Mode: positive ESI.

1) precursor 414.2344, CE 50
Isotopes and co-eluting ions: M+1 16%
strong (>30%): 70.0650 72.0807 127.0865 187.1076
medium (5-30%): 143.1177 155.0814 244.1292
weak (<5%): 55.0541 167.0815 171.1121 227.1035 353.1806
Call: Tentatively CC(N)C(=O)NC(C(=O)NCC(=O)N1CCCC1C(=O)NC(C)C(=O)O)C(C)C or a related isomer (C18H31N5O6, [M+H]+). Estimated probability 0.51. It comes off at 7.8 min.
Fragment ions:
m/z 353.1806 C16H25N4O5+ (loss of C2H7NO)
m/z 244.1292 C10H18N3O4+
m/z 187.1076 C8H15N2O3+
m/z 155.0814 C7H11N2O2+
m/z 143.1177 C7H15N2O+
m/z 127.0865 C6H11N2O+
m/z 72.0807 C4H10N+
m/z 70.0650 C4H8N+
Ranked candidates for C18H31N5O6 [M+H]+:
CC(N)C(=O)NC(C(=O)NCC(=O)N1CCCC1C(=O)NC(C)C(=O)O)C(C)C, p=0.39
CC(NC(=O)C1CCCN1C(=O)CNC(=O)C(C)NC(=O)C(N)C(C)C)C(=O)O (in silico), p=0.03
none of these, p=0.58

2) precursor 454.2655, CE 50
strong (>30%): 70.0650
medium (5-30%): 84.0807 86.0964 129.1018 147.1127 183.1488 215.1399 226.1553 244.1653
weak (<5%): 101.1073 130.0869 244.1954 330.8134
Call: Best ion formula, uncertain: C21H36N5O6+. Estimated probability 0.70. The spectrum may be mixed. It comes off at 7.8 min.
Fragment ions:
m/z 244.1653 C11H22N3O3+
m/z 226.1553 C11H20N3O2+
m/z 183.1488 C10H19N2O+
m/z 147.1127 C6H15N2O2+
m/z 130.0869 C6H12NO2+
m/z 129.1018 C6H13N2O+
m/z 86.0964 C5H12N+
m/z 84.0807 C5H10N+
m/z 70.0650 C4H8N+

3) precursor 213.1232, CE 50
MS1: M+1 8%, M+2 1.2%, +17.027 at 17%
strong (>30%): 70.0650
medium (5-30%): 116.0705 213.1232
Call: Tentatively Pro-Pro, O=C(O)C1CCCN1C(=O)C1CCCN1 or a related isomer (C10H16N2O3, [M+H]+). Estimated probability 0.60. It comes off at 7.8 min.
Fragment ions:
m/z 213.1232 C10H17N2O3+ (precursor)
m/z 116.0705 C5H10NO2+ (loss of C5H7NO)
m/z 70.0650 C4H8N+
Ranked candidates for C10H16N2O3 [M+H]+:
Pro-Pro, O=C(O)C1CCCN1C(=O)C1CCCN1, p=0.60
none of these, p=0.40

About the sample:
Source: Escherichia coli
MS platform: Thermo Orbitrap Exploris 240
Sample: treatment: untreated growth control; material: culture supernatant; strain: clinical isolate; time: 4 h
Dataset: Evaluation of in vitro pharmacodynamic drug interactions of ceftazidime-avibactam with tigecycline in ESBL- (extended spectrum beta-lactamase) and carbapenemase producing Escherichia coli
